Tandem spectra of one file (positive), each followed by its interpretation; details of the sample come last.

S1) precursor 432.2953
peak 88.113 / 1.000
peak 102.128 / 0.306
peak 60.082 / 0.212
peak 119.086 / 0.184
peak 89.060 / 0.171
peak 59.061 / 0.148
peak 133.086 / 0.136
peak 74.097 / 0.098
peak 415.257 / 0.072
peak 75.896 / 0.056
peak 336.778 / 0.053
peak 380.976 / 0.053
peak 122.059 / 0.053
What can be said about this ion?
Formula candidates: C22H42NO7+ (79% of fragment height). If C22H42NO7+: main product ions: 133.086 C6H13O3+, 119.086 C9H11+, 102.128 C6H16N+, 89.060 C4H9O2+, 88.113 C5H14N+, 74.097 C4H12N+, 60.082 C3H10N+. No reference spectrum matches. The spectrum may be mixed. RT = 19.0 min CE 40.

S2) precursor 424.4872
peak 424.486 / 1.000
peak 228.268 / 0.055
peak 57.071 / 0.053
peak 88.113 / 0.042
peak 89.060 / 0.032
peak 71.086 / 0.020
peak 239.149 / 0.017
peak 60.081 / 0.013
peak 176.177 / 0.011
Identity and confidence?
Tentative composition C29H62N+. This spectrum alone may not be enough to confirm it. RT = 19.0 min CE 40.
Peak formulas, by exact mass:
- 57.071 C4H9+
- 60.081 C3H10N+
- 71.086 C5H11+
- 88.113 C5H14N+
- 228.268 C15H34N+
- 424.486 C29H62N+ (precursor)

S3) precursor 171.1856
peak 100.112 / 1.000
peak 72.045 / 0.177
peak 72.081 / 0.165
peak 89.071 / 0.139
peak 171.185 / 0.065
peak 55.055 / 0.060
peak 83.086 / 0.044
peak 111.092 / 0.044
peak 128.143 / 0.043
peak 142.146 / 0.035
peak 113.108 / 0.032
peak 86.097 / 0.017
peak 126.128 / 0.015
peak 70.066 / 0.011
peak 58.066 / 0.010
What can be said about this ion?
Ion C10H23N2+, likely [M+H]+ of C10H22N2; structure open. The spectrum may be mixed. RT = 19.1 min CE 40.
Peak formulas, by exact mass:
- 55.055 C4H7+
- 72.081 C4H10N+
- 83.086 C6H11+
- 100.112 C6H14N+
- 128.143 C8H18N+
- 171.185 C10H23N2+ (precursor)

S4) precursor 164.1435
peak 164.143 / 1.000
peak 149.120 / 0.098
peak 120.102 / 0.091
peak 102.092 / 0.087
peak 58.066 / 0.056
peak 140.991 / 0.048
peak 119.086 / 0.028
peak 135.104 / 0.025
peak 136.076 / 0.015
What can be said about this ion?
Tentative composition C11H18N+. The spectrum may be mixed. RT = 19.2 min CE 40.

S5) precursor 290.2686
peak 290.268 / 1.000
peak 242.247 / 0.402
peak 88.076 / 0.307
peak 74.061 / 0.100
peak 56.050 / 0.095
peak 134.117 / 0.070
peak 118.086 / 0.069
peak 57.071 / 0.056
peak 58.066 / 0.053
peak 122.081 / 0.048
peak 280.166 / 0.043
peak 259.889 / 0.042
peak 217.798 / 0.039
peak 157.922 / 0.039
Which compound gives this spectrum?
[M+H]+ of C16H35NO3; a weak lead is N,N-bis(2-hydroxyethyl)dodecan-1-amine oxide, CCCCCCCCCCCC[N+]([O-])(CCO)CCO or something close to it. RT = 19.2 min CE 40.
Structure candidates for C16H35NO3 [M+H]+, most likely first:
- N,N-bis(2-hydroxyethyl)dodecan-1-amine oxide, CCCCCCCCCCCC[N+]([O-])(CCO)CCO 51%
- none of these 49%
Peak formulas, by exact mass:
- 56.050 C3H6N+
- 57.071 C4H9+
- 58.066 C3H8N+
- 74.061 C3H8NO+
- 88.076 C4H10NO+
- 118.086 C5H12NO2+
- 122.081 C4H12NO3+
- 134.117 C6H16NO2+
- 242.247 C15H32NO+
- 290.268 C16H36NO3+ (precursor)

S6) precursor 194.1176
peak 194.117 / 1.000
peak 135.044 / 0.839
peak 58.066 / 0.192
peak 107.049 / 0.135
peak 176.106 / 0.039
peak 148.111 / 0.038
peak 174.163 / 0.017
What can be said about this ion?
[M]+ of C11H16NO2; best candidate, uncertain: (4-carboxyphenyl)methyl-trimethylazanium, C[N+](C)(C)Cc1ccc(C(=O)O)cc1. RT = 19.3 min CE 40.
Structure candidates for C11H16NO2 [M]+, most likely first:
- (4-carboxyphenyl)methyl-trimethylazanium, C[N+](C)(C)Cc1ccc(C(=O)O)cc1 58%
- (3-carboxyphenyl)methyl-trimethylazanium, C[N+](C)(C)Cc1cccc(C(=O)O)c1 6%
- none of these 36%
Peak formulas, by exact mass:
- 58.066 C3H8N+
- 107.049 C7H7O+
- 135.044 C8H7O2+
- 194.117 C11H16NO2+ (precursor)

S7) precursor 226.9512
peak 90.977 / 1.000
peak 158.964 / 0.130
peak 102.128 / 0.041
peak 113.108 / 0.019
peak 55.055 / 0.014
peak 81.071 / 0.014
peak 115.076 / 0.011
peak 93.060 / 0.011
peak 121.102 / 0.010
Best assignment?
Probably not a sample metabolite as such: salt cluster ion, C3HO4F3Na3+. RT = 19.3 min CE 40.

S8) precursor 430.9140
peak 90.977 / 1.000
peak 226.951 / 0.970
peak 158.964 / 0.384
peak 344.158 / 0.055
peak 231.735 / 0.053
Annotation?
Likely inorganic or metal-containing ion. RT = 19.3 min CE 40.

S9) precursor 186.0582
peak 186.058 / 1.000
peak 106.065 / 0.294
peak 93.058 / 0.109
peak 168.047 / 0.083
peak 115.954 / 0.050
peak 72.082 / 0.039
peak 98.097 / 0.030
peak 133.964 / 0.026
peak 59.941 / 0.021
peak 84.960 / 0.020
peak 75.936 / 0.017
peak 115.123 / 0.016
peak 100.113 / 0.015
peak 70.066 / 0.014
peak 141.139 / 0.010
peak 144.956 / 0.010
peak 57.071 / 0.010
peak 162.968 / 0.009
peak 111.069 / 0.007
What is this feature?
Tentative composition C8H12NO2S+. This spectrum alone may not be enough to confirm it. RT = 19.3 min CE 40.
Peak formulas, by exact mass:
- 70.066 C4H8N+
- 72.082 C4H10N+
- 93.058 C6H7N+•
- 98.097 C6H12N+
- 106.065 C7H8N+
- 168.047 C8H10NOS+
- 186.058 C8H12NO2S+ (precursor)

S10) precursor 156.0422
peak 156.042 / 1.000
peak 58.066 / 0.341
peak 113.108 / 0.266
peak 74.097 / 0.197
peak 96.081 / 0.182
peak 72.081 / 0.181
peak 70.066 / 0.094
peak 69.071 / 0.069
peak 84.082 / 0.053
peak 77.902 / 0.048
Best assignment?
Tentative composition C5H11KNO2+. This spectrum alone may not be enough to confirm it. RT = 19.4 min CE 40.
Peak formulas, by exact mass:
- 58.066 C3H8N+
- 69.071 C5H9+
- 70.066 C4H8N+
- 72.081 C4H10N+
- 156.042 C5H11KNO2+ (precursor)

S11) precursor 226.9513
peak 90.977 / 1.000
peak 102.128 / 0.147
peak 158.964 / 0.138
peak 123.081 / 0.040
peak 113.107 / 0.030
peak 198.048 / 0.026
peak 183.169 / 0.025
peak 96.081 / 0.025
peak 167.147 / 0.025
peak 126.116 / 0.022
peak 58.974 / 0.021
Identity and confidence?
Probably not a sample metabolite as such: salt cluster ion, C3HO4F3Na3+. RT = 19.5 min CE 40.

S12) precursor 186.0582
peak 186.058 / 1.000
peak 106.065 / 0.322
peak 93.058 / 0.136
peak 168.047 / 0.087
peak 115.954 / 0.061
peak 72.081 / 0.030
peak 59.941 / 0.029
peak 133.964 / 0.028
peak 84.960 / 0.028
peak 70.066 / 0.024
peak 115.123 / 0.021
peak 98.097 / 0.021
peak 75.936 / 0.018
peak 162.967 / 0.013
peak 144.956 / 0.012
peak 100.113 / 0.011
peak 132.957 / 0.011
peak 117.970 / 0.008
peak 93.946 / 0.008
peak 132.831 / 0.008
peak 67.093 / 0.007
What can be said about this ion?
Tentative composition C8H12NO2S+. This spectrum alone may not be enough to confirm it. RT = 19.6 min CE 40.
Peak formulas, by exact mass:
- 70.066 C4H8N+
- 72.081 C4H10N+
- 93.058 C6H7N+•
- 98.097 C6H12N+
- 106.065 C7H8N+
- 186.058 C8H12NO2S+ (precursor)

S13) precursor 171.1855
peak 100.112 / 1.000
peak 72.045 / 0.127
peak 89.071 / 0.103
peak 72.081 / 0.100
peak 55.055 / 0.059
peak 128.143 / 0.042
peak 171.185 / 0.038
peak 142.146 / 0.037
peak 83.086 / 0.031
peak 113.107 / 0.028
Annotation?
Ion C10H23N2+, likely [M+H]+ of C10H22N2; structure open. The spectrum may be mixed. RT = 19.6 min CE 40.
Peak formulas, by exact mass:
- 55.055 C4H7+
- 72.081 C4H10N+
- 100.112 C6H14N+
- 128.143 C8H18N+
- 171.185 C10H23N2+ (precursor)

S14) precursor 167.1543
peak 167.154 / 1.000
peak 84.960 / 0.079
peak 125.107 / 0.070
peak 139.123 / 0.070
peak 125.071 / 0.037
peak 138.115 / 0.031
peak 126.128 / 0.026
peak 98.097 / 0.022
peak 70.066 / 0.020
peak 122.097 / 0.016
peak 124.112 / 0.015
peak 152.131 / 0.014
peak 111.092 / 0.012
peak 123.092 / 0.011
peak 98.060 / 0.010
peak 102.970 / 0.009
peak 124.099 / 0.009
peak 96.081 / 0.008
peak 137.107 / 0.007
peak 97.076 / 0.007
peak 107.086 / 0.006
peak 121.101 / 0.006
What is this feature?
Ion formula C10H19N2+; adduct and structure open. RT = 19.9 min CE 40.
Peak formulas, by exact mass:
- 70.066 C4H8N+
- 96.081 C6H10N+
- 97.076 C5H9N2+
- 98.097 C6H12N+
- 107.086 C8H11+
- 111.092 C6H11N2+
- 121.101 C9H13+
- 122.097 C8H12N+
- 123.092 C7H11N2+
- 124.112 C8H14N+
- 125.107 C7H13N2+
- 126.128 C8H16N+
- 137.107 C8H13N2+
- 139.123 C8H15N2+
- 167.154 C10H19N2+ (precursor)

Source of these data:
Organism: Mus musculus
Mass spectrometer: Thermo Q Exactive Plus Orbitrap
Run details: method: positive ion mode, reversed phase C18; time: 3 days post-surgery; genotype: Fgf21 floxed control (wild type); material: heart; treatment: sham surgery (control); sample source: Heart
Title: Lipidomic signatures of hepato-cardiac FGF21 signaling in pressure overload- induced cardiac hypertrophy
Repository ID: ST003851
